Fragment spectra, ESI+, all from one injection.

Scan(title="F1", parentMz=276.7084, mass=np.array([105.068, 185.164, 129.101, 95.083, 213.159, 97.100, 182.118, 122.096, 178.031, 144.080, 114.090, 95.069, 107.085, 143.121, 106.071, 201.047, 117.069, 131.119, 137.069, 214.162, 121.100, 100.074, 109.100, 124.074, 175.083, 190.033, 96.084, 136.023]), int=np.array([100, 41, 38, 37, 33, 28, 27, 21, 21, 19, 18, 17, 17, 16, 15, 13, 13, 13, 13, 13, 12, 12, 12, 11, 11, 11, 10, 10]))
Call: Formula: undetermined. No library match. tR 7.0 min.

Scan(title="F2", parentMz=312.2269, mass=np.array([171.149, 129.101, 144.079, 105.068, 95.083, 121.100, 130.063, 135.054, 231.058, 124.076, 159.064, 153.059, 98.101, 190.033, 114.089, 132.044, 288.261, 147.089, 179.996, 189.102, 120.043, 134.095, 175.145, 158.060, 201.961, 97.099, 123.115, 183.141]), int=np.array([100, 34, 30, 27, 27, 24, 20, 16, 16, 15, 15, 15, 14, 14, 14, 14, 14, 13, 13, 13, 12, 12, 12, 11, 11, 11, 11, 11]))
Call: Low-mass fragments fit 97.099 C7H13+. Formula candidates: C16H30N3O3+ (score 0.25, explains 67%). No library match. tR 7.0 min.

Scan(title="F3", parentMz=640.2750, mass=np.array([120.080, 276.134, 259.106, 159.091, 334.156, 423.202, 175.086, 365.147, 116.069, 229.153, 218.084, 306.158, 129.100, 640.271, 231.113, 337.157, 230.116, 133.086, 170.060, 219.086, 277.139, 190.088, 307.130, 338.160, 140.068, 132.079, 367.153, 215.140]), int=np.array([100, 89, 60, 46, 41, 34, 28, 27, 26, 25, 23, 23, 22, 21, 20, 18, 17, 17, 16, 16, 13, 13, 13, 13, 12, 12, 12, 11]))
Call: Best ion formula, uncertain: C35H38N5O7+. tR 7.0 min.
Possible structures for C35H37N5O7 [M+H]+ (probability): CC1NC(=O)C(Cc2c[nH]c3ccccc23)NC(=O)C(Cc2ccccc2)NC(=O)C(Cc2ccc(O)cc2)NC(=O)C(C)OC1=O (in silico) (0.11); none of these (0.89)
Peak formulas, by exact mass: 640.271 precursor; 337.157 C25H21O+; 307.130 C20H19O3+; 306.158 C19H20N3O+; 259.106 C14H15N2O3+; 230.116 C14H16NO2+; 229.153 C11H21N2O3+; 175.086 C10H11N2O+; 170.060 C11H8NO+; 159.091 C10H11N2+; 140.068 C7H10NO2+; 132.079 C9H10N+; 129.100 C6H13N2O+; 120.080 C8H10N+; 116.069 C5H10NO2+

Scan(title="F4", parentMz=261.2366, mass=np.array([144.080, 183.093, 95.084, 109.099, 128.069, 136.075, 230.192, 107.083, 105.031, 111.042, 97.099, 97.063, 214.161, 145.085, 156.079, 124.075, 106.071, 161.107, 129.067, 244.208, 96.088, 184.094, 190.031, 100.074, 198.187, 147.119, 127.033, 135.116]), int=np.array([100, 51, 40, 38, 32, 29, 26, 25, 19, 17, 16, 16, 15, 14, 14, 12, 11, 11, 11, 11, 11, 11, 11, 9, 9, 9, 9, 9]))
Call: Precursor loses NH3 to 244.208, CH5N to 230.192. Formula: undetermined. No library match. tR 7.1 min.

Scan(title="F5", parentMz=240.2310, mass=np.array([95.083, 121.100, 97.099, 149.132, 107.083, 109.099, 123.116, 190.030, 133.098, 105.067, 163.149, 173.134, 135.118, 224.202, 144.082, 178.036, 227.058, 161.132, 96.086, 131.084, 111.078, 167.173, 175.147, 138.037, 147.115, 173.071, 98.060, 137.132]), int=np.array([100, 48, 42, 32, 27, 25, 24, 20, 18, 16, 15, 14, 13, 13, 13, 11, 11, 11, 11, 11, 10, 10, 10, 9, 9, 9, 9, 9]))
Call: Best ion formula, uncertain: C15H30NO+. tR 7.1 min.
Peak formulas, by exact mass: 137.132 C10H17+; 123.116 C9H15+; 121.100 C9H13+; 111.078 C7H11O+; 109.099 C8H13+; 105.067 C8H9+; 98.060 C5H8NO+; 97.099 C7H13+; 95.083 C7H11+

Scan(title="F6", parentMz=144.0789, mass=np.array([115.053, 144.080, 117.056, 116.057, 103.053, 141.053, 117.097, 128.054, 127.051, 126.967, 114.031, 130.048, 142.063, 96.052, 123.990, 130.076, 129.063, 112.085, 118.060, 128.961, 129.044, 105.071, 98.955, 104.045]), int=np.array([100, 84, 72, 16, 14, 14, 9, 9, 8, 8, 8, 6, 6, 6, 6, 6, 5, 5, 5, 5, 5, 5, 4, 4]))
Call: Best ion formula, uncertain: C10H10N+. This scan alone may not settle the call. tR 7.2 min.
Peak formulas, by exact mass: 144.080 precursor; 115.053 C9H7+; 105.071 C8H9+; 103.053 C8H7+

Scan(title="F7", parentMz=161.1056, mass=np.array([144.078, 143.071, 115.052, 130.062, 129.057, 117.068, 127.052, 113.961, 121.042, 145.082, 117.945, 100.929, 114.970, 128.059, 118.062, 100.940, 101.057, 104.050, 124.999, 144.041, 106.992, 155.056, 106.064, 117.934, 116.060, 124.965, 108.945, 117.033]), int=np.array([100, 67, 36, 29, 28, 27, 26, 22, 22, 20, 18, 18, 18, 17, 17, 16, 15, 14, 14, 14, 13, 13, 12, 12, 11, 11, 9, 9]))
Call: Best ion formula, uncertain: C10H13N2+. tR 7.2 min.
Possible structures for C10H12N2 [M+H]+ (probability): Tryptamine, NCCc1c[nH]c2ccccc12 (0.22); Anatabine, C1=CCC(c2cccnc2)NC1 (0.07); none of these (0.71)
Peak formulas, by exact mass: 144.078 C10H10N+; 130.062 C9H8N+; 118.062 C8H8N+; 117.068 C9H9+; 115.052 C9H7+; 106.064 C7H8N+; 104.050 C7H6N+

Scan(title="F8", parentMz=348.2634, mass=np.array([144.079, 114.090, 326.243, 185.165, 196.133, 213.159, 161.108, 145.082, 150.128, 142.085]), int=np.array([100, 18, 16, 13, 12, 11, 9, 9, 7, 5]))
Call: Low-mass fragments fit 150.128 C10H16N+. Formula candidates: C20H34N3O2+ (score 0.38, explains 82%). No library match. tR 7.3 min.

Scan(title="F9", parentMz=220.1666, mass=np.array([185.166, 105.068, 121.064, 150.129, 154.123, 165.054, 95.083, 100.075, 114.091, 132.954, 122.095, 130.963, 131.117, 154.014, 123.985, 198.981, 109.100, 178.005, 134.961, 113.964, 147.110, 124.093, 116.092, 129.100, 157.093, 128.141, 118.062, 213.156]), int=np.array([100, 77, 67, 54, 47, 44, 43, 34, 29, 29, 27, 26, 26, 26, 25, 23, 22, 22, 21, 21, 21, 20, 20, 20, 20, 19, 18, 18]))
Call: Low-mass fragments fit 154.123 C9H16NO+, 128.141 C8H18N+. Formula: undetermined. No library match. tR 7.3 min.

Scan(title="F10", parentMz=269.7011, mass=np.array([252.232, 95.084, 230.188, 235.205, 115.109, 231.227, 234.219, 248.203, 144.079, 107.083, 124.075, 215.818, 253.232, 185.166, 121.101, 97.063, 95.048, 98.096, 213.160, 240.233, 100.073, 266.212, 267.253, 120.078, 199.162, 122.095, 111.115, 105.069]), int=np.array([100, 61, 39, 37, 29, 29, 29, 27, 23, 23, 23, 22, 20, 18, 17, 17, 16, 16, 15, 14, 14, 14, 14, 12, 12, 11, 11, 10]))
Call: Formula: undetermined. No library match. tR 7.5 min.

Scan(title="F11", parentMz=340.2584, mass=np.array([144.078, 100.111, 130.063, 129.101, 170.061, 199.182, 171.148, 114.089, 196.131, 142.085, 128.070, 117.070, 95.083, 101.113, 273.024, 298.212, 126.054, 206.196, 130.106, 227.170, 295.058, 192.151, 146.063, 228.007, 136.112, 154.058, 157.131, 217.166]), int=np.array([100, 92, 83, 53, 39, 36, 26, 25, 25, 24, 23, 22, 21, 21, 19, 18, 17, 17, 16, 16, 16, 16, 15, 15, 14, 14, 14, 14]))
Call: Precursor loses C3H6 to 298.212. Low-mass fragments fit 136.112 C9H14N+, 100.111 C6H14N+. Formula candidates: C18H34N3O3+ (score 0.24, explains 70%). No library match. tR 7.5 min.

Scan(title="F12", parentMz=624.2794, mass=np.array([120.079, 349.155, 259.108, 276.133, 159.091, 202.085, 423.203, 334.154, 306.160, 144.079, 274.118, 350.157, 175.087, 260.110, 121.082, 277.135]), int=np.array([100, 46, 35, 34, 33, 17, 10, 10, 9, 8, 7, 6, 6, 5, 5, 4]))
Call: Tentatively CC1OC(=O)CCNC(=O)C(Cc2c[nH]c3ccccc23)NC(=O)C(Cc2ccccc2)NC(=O)C1NC(=O)Cc1ccccc1 or a related isomer (C35H37N5O6, [M+H]+). tR 7.5 min.
Possible structures for C35H37N5O6 [M+H]+ (probability): CC1OC(=O)CCNC(=O)C(Cc2c[nH]c3ccccc23)NC(=O)C(Cc2ccccc2)NC(=O)C1NC(=O)Cc1ccccc1 (0.38); CC1OC(=O)CCNC(=O)C(Cc2ccccc2)NC(=O)C(Cc2c[nH]c3ccccc23)NC(=O)C1NC(=O)Cc1ccccc1 (0.07); none of these (0.55)
Peak formulas, by exact mass: 202.085 C12H12NO2+; 159.091 C10H11N2+; 144.079 C10H10N+; 120.079 C8H10N+

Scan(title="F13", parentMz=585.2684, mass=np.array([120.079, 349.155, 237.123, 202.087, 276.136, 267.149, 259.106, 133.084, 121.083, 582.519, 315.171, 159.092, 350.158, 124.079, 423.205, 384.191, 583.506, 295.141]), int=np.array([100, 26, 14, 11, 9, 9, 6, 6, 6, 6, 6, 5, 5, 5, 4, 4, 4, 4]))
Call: Best ion formula, uncertain: C33H37N4O6+. tR 7.6 min.
Peak formulas, by exact mass: 423.205 C28H27N2O2+; 315.171 C23H23O+; 295.141 C18H19N2O2+; 276.136 C19H18NO+; 267.149 C17H19N2O+; 202.087 C12H12NO2+; 159.092 C10H11N2+; 120.079 C8H10N+

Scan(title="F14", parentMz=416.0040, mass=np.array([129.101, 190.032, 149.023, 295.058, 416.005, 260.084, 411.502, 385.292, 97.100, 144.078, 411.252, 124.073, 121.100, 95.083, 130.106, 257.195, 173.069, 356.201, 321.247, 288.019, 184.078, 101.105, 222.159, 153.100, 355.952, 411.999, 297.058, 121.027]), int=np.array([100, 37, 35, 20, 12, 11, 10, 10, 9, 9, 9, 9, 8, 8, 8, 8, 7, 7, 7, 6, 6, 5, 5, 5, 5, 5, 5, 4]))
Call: Low-mass fragments fit 101.105 C5H13N2+, 97.100 C7H13+. Formula: undetermined. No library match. tR 7.7 min.

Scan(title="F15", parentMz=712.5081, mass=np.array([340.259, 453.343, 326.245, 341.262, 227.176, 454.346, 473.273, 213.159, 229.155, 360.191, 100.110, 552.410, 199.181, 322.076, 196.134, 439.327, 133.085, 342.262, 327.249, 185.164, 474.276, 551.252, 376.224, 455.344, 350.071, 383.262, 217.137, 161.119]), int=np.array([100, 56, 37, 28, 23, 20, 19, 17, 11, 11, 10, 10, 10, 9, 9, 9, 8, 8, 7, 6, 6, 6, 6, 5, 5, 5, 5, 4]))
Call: Best ion formula, uncertain: C39H66N7O5+. This scan alone may not settle the call. tR 7.7 min.
Possible structures for C39H65N7O5 [M+H]+ (probability): Rhabdopeptide J, CNC(C(=O)NC(C(=O)N(C)C(C(=O)N(C)C(C(=O)N(C)C(C(=O)NCCc1c[nH]c2ccccc12)C(C)C)C(C)C)C(C)C)C(C)C)C(C)C (0.23); none of these (0.77)
Peak formulas, by exact mass: 473.273 C25H37N4O5+; 322.076 C17H12N3O4+; 217.137 C7H17N6O2+; 213.159 C11H21N2O2+; 199.181 C11H23N2O+; 185.164 C10H21N2O+; 100.110 C6H14N+

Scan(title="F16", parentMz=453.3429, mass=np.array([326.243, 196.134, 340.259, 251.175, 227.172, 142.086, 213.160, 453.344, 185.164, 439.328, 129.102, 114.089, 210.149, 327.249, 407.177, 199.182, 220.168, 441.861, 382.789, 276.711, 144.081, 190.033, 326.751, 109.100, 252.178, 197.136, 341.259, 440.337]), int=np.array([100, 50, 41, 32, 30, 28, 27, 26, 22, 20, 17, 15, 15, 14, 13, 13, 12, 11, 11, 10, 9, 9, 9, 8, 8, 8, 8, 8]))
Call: Best ion formula, uncertain: C24H45N4O4+. The call may need more than this one scan. tR 7.7 min.
Possible structures for C24H44N4O4 [M+H]+ (probability): O=C1CCCCC(=O)NCCCCCCNC(=O)CCCCC(=O)NCCCCCCN1 (0.20); none of these (0.80)
Peak formulas, by exact mass: 453.344 precursor; 439.328 C23H43N4O4+; 341.259 C22H33N2O+; 251.175 C14H23N2O2+; 227.172 C12H23N2O2+; 220.168 C14H22NO+; 213.160 C16H21+; 210.149 C12H20NO2+; 185.164 C10H21N2O+; 144.081 C10H10N+; 142.086 C7H12NO2+; 129.102 C6H13N2O+; 109.100 C8H13+

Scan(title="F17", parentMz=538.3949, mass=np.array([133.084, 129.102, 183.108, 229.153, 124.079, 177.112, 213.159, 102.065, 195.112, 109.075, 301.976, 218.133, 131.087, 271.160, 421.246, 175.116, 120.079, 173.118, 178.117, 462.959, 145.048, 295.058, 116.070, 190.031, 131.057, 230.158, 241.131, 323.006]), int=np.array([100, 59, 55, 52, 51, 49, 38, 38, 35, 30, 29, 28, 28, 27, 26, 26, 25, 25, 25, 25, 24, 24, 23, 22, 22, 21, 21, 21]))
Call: Best ion formula, uncertain: C28H52N5O5+. Another ion of the same compound would help confirm this. tR 7.7 min.
Peak formulas, by exact mass: 271.160 C13H23N2O4+; 241.131 C15H17N2O+; 229.153 C11H21N2O3+; 213.159 C11H21N2O2+; 195.112 C10H15N2O2+; 183.108 C4H15N4O4+; 178.117 C6H16N3O3+; 175.116 C6H15N4O2+; 129.102 C6H13N2O+; 120.079 C8H10N+; 116.070 C5H10NO2+; 109.075 C6H9N2+; 102.065 C3H8N3O+

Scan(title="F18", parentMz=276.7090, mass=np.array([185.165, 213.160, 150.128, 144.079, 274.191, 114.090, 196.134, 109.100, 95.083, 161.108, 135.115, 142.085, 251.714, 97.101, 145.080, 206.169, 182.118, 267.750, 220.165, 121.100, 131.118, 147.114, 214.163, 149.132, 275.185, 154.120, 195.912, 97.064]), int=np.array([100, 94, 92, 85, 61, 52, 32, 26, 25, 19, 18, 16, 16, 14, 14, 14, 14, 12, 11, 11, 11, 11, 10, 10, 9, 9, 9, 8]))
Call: Formula: undetermined. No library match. tR 7.8 min.

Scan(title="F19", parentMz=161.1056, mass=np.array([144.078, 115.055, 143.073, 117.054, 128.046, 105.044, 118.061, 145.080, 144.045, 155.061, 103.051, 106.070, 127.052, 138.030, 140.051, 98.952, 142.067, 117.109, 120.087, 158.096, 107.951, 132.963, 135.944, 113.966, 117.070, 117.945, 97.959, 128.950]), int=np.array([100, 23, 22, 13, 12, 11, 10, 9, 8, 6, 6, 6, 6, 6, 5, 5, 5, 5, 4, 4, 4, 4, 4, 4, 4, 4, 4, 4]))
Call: Likely formula C10H12N2 ([M+H]+, ion C10H13N2+). This scan alone may not settle the call. tR 7.8 min.
Possible structures for C10H12N2 [M+H]+ (probability): Anatabine, C1=CCC(c2cccnc2)NC1 (0.13); Tryptamine, NCCc1c[nH]c2ccccc12 (0.03); none of these (0.84)
Peak formulas, by exact mass: 144.078 C10H10N+; 117.070 C9H9+; 115.055 C9H7+; 105.044 C6H5N2+; 103.051 C8H7+

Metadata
Organism or sample type: Xenorhabdus
Mass spectrometer: impact
Preparation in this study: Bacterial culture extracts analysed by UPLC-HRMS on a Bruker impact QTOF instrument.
Study design: UPLC-HRMS screen of 30 entomopathogenic bacterial strains of the genera Xenorhabdus and Photorhabdus. Culture extracts of each strain were measured alongside blanks and medium controls to compare their metabolite profiles.
Title: Xenorhabdus Photorhabdus GoetheUni
Tags: Xenorhabdus, Photorhabus
